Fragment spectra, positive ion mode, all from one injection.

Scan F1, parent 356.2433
107.0856:161[C8H11+] 133.1013:279 135.0806:180[C9H11O+] 137.0599:694[C8H9O2+] 163.0756:360[C10H11O2+ (loss of C9H23NO3)] 275.1645:999[C17H23O3+ (loss of C2H11NO2)] 279.1962:159[C17H27O3+ (loss of C2H7NO2)] 293.1751:755[C17H25O4+ (loss of C2H9NO)] 307.1917:137 338.3420:374
C19H34NO5+; most likely C19H30O5 as [M+NH4]+. No structure assigned. Confidence 0.84. Retention time: 10.3 min.

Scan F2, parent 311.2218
95.0856:192[C7H11+] 111.0442:197[C6H7O2+] 125.0599:357[C7H9O2+ (loss of C11H22O2)] 181.1225:201[C11H17O2+ (loss of C7H14O2)] 195.1382:214[C12H19O2+ (loss of C6H12O2)] 233.1903:465[C16H25O+ (loss of C2H6O3)] 251.1789:205 251.2013:951[C16H27O2+ (loss of C2H4O2)] 279.1964:999[C17H27O3+ (loss of CH4O)] 297.2065:992[C17H29O4+ (loss of CH2)]
C18H31O4+; most likely C18H30O4 as [M+H]+. No structure assigned. Confidence 0.81. Retention time: 10.4 min.

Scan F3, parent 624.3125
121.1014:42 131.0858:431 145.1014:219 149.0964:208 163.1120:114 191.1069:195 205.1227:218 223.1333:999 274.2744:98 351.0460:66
By mass alone: 163.1120 C11H15O+, 149.0964 C10H13O+, 145.1014 C11H13+, 131.0858 C10H11+. Formula candidates: C30H46N3O11+ (100% of fragment height). Retention time: 10.3 min.

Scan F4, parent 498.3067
123.0806:324 133.1014:288 151.1120:250[C10H15O+] 161.0963:218[C11H13O+] 165.0549:223[C9H9O3+] 179.1068:270[C11H15O2+] 207.1018:936[C12H15O3+] 211.1325:204[C12H19O3+] 221.1177:244[C13H17O3+] 239.1281:999[C13H19O4+]
C26H44NO8+; most likely C26H40O8 as [M+NH4]+. No structure assigned. Confidence 0.82. Retention time: 10.3 min.

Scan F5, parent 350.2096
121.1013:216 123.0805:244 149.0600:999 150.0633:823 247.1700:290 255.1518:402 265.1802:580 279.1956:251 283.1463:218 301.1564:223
No confident match or formula. Retention time: 10.3 min.

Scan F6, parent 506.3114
117.0701:153[C9H9+] 123.0807:84 131.0858:326[C10H11+] 149.0963:72[C10H13O+] 159.0808:404[C11H11O+] 177.0914:142[C11H13O2+] 187.0757:240[C12H11O2+] 191.1069:999[C12H15O2+] 219.1021:850[C13H15O3+] 251.1281:383[C14H19O4+]
C28H44NO7+; most likely C28H40O7 as [M+NH4]+. No structure assigned. Confidence 0.83. Retention time: 10.3 min.

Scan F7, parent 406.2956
79.0546:451[C6H7+] 91.0543:491[C7H7+] 105.0700:947[C8H9+] 117.0700:625[C9H9+] 131.0857:962[C10H11+] 143.0857:469[C11H11+] 145.1014:593[C11H13+] 151.0756:519[C9H11O2+] 251.1799:999 297.1853:491
C24H40NO4+; most likely C24H36O4 as [M+NH4]+. No structure assigned. Confidence 0.84. Retention time: 10.3 min.

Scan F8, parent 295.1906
107.0857:215[C8H11+ (loss of C9H16O4)] 109.1014:156[C8H13+ (loss of C9H14O4)] 123.0806:195 125.0963:154[C8H13O+ (loss of C9H14O3)] 137.0599:567[C8H9O2+ (loss of C9H18O2)] 171.1020:210[C9H15O3+ (loss of C8H12O)] 193.1226:732[C12H17O2+ (loss of C5H10O2)] 217.1590:233[C15H21O+ (loss of C2H6O3)] 235.1695:202[C15H23O2+ (loss of C2H4O2)] 263.1646:999[C16H23O3+ (loss of CH4O)]
C17H27O4+; most likely C17H26O4 as [M+H]+. No structure assigned. Confidence 0.86. Retention time: 10.3 min.

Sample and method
Sample origin: Pseudo-nitzschia cuspidata
Acquired on: Q Exactive
Method: Q Exactive
Treatment: jasmonic acid
Dataset: 220420 PcuspJA EnvMetabOrbi
